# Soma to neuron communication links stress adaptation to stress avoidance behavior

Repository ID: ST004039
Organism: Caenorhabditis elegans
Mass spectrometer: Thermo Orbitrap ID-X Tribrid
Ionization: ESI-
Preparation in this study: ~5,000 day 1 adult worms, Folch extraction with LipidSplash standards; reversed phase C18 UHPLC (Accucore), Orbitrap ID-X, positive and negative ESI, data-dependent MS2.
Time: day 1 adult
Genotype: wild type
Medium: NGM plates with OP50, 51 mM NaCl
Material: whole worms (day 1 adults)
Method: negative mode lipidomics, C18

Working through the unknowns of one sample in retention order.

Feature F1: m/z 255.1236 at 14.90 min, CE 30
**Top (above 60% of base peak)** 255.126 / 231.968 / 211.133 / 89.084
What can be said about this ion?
Ion formula probably C13H19O5-. The spectrum may be mixed.

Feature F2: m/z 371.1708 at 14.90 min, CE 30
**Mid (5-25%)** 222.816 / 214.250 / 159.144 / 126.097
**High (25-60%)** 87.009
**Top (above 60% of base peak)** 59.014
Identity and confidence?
Ion formula probably C18H27O8-. The spectrum may be mixed.
Peak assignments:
  59.014 C2H3O2-
  87.009 C3H3O3-

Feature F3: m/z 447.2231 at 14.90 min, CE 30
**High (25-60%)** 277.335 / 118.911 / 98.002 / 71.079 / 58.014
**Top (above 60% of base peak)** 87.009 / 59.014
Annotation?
Ion formula probably C21H35O10-. The spectrum may be mixed.
Peak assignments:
  59.014 C2H3O2-
  87.009 C3H3O3-
  98.002 C4H2O3-•

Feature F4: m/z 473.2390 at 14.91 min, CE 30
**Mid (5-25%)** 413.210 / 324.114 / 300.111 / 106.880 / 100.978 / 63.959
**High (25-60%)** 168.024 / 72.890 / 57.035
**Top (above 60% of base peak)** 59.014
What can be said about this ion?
Ion formula probably C23H37O10-. A better scan would help confirm this. The spectrum may be mixed.

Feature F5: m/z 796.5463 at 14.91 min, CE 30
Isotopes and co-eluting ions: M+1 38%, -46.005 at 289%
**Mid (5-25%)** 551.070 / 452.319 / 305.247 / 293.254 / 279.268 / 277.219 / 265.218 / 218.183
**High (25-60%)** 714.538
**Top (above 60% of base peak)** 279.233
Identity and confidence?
Ion formula probably C44H79NO9P-. This ion alone may not settle the call.
Peak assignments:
  279.233 C18H31O2-

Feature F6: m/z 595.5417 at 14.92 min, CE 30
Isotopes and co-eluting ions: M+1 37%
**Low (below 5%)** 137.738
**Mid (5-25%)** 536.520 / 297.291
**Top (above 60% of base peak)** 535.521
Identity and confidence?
C36H71N2O4-; most likely C34H68N2O2 as [M+CH3COO]-. No structure assigned.
Peak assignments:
  297.291 C18H37N2O-
  535.521 C34H67N2O2-
Possible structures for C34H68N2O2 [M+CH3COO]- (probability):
  N-[2-(hexadecanoylamino)ethyl]hexadecanamide, CCCCCCCCCCCCCCCC(=O)NCCNC(=O)CCCCCCCCCCCCCCC: 0.18
  N-[1-(hexadecanoylamino)ethyl]hexadecanamide, CCCCCCCCCCCCCCCC(=O)NC(C)NC(=O)CCCCCCCCCCCCCCC: 0.05
  something else: 0.77

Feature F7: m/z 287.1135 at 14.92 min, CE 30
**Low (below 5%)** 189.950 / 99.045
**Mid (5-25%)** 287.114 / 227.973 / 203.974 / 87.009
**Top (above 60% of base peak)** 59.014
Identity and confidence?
Ion formula probably C13H19O7-. The spectrum may be mixed.
Peak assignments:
  59.014 C2H3O2-
  87.009 C3H3O3-
  99.045 C5H7O2-
  287.114 precursor

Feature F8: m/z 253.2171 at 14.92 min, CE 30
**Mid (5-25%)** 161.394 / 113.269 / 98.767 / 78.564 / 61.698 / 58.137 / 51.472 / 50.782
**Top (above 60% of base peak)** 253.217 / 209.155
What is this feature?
Composition C16H29O2-; not identified further. A better scan would help confirm this. The spectrum may be mixed.
